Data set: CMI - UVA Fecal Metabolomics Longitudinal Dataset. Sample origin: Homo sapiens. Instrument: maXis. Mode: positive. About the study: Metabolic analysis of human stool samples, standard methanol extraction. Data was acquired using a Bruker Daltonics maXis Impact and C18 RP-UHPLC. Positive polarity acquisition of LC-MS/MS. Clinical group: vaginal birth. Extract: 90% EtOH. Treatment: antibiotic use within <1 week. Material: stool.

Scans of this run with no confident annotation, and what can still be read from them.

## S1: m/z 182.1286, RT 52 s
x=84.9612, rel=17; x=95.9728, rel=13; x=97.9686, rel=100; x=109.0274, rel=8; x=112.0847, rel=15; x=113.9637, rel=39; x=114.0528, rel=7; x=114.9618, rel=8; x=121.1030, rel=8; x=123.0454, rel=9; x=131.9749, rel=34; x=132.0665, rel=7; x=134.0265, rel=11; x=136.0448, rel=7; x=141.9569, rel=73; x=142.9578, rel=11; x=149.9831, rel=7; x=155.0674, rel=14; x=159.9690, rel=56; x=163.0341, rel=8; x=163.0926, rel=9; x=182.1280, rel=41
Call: Formula: undetermined. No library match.

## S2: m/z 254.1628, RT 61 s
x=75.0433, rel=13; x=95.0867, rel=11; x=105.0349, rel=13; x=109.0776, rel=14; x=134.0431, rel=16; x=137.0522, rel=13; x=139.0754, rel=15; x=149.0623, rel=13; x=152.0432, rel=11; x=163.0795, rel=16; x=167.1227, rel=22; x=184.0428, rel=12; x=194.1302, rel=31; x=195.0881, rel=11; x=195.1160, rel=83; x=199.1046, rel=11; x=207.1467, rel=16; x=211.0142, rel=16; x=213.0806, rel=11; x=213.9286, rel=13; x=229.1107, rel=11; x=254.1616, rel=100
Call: Neutral losses: C3H9N to 195.0881. Formula: undetermined. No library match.

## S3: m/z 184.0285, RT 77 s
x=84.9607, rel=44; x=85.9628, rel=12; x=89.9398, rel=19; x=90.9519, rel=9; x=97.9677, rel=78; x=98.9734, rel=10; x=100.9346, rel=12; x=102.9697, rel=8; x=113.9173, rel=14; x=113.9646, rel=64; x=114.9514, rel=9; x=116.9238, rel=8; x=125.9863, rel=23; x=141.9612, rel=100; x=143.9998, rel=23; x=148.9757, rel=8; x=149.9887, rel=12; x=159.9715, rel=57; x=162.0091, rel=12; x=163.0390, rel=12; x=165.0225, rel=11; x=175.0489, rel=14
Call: Likely inorganic or metal-containing ion.

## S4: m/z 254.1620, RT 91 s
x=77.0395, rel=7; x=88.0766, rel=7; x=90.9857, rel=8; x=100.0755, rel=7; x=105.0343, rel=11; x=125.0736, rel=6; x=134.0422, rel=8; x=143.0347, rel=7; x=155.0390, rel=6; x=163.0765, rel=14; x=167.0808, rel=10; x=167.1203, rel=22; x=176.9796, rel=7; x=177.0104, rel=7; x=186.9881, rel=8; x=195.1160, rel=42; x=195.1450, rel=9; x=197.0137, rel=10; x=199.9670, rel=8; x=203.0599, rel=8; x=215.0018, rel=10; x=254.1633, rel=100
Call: Low-mass fragments fit 88.0766 C4H10NO+, 77.0395 C6H5+. Formula: undetermined. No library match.

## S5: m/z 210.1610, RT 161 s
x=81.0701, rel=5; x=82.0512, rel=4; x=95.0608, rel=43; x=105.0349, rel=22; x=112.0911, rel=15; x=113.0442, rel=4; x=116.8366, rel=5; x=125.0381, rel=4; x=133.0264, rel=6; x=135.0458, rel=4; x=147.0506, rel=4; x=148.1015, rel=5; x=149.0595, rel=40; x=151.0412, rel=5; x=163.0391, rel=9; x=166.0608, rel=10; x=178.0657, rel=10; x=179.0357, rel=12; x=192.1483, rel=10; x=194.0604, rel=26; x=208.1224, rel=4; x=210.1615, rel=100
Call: Low-mass fragments fit 95.0608 C5H7N2+, 81.0701 C6H9+. Formula: undetermined. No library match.

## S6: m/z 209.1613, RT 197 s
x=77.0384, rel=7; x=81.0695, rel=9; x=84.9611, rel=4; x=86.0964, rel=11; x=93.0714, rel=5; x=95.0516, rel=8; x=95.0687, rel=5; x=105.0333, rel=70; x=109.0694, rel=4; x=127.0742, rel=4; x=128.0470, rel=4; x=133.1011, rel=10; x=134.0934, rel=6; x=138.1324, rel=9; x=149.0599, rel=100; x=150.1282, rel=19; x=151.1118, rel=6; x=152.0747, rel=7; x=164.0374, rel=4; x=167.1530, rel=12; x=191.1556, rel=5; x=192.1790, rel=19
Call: Low-mass fragments fit 86.0964 C5H12N+. Formula: undetermined. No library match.

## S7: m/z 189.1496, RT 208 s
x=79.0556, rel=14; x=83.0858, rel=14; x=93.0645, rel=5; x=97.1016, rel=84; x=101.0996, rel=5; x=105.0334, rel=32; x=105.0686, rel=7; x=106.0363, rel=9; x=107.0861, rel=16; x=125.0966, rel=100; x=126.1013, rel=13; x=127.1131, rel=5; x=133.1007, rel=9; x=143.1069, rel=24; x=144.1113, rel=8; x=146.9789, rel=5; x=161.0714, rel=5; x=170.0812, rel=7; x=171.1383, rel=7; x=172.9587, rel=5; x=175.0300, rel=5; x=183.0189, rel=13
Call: Best ion formula, uncertain: C10H21O3+. The call may need more than this one scan.
Chance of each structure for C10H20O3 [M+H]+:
- ethyl 8-hydroxyoctanoate, CCOC(=O)CCCCCCCO (24%)
- none of these (76%)
Assigned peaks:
- 171.1383 C10H19O2+
- 143.1069 C8H15O2+
- 125.0966 C8H13O+
- 107.0861 C8H11+
- 97.1016 C7H13+
- 83.0858 C6H11+

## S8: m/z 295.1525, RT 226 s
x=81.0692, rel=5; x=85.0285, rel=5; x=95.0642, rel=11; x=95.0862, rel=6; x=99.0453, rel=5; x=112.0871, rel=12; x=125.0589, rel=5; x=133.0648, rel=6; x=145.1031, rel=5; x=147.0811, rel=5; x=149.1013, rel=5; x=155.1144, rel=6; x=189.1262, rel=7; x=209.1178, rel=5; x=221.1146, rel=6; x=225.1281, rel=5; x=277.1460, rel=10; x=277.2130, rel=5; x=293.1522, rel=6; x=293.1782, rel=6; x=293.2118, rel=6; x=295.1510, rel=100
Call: Best ion formula, uncertain: C14H24NaO5+. Another ion of the same compound would help confirm this.

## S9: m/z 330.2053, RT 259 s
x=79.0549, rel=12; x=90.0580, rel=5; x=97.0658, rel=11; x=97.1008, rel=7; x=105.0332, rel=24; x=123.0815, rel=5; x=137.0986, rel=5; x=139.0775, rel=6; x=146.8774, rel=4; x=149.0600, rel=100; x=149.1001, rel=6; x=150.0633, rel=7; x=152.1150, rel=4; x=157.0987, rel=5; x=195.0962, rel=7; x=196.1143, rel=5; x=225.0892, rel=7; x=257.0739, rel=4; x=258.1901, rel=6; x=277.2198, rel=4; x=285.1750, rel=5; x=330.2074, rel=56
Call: Low-mass fragments fit 97.1008 C7H13+, 97.0658 C6H9O+, 79.0549 C6H7+. Formula: undetermined. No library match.

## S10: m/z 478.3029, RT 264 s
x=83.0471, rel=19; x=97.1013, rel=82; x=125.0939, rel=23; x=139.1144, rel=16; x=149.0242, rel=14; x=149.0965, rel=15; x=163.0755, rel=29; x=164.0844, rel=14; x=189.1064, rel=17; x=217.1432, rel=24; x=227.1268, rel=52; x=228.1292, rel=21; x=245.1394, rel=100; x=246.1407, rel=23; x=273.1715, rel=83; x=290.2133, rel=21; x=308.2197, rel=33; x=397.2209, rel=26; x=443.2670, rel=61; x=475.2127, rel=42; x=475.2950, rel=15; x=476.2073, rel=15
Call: Neutral losses: H2O + NH3 to 443.2670. Low-mass fragments fit 149.0965 C10H13O+, 97.1013 C7H13+. Formula: undetermined. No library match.

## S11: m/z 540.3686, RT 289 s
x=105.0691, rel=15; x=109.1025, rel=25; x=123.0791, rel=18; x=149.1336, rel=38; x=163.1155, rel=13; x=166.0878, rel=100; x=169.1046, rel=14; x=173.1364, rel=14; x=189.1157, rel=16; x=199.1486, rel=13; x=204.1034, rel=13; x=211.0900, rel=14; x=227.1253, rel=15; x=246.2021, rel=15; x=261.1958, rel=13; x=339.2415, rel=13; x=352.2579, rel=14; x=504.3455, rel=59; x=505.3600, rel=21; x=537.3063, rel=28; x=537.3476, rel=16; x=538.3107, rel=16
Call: Neutral losses: 2 H2O to 504.3455. Low-mass fragments fit 149.1336 C11H17+. Formula: undetermined. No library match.

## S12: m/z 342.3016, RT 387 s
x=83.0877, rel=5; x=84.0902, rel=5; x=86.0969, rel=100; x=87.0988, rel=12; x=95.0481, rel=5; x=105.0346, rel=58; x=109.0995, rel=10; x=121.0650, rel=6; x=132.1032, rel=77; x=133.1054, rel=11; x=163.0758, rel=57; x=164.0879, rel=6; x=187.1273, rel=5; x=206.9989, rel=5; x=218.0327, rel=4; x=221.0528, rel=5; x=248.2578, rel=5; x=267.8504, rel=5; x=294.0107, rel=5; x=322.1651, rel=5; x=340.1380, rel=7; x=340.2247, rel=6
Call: Best ion formula, uncertain: C20H40NO3+. Another ion of the same compound would help confirm this.
Assigned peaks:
- 132.1032 C6H14NO2+
- 121.0650 C8H9O+
- 105.0346 C7H5O+
- 86.0969 C5H12N+

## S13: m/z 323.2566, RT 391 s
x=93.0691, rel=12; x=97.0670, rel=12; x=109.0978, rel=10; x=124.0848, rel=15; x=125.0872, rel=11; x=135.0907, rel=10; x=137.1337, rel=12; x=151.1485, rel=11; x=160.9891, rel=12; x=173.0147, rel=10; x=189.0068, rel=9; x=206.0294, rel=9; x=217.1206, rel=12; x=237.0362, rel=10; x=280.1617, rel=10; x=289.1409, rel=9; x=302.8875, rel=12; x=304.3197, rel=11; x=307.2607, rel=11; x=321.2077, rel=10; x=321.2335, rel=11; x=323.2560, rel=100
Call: Ion formula C18H36NaO3+; adduct and structure open. Another ion of the same compound would help confirm this.

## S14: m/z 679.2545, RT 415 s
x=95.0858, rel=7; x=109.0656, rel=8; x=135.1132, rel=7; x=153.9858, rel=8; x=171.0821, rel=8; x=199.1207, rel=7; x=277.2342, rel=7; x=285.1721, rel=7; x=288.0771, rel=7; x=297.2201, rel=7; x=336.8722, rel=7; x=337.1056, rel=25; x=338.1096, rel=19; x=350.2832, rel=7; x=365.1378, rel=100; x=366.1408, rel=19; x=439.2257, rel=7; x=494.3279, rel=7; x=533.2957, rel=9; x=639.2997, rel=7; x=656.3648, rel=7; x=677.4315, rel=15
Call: Low-mass fragments fit 135.1132 C5H15N2O2+, 109.0656 C7H9O+, 95.0858 C7H11+. Formula: undetermined. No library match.

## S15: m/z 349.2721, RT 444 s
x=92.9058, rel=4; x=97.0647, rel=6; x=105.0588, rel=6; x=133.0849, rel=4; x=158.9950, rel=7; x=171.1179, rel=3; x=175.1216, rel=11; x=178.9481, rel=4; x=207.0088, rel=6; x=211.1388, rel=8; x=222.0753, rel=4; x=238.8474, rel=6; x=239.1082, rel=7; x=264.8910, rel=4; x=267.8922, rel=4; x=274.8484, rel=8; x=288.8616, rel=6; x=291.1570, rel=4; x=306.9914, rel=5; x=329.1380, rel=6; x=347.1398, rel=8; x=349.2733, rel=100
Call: Best ion formula, uncertain: C20H38NaO3+. Another ion of the same compound would help confirm this.

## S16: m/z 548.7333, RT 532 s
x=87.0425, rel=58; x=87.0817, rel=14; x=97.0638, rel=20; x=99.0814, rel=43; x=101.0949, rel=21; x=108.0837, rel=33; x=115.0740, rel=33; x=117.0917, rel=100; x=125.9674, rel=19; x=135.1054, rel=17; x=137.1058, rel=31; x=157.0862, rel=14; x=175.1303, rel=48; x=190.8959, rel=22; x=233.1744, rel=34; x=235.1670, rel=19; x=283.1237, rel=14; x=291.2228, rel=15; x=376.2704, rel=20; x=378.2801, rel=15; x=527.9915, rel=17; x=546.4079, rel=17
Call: Low-mass fragments fit 157.0862 C8H13O3+, 117.0917 C6H13O2+, 99.0814 C6H11O+. Formula: undetermined. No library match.
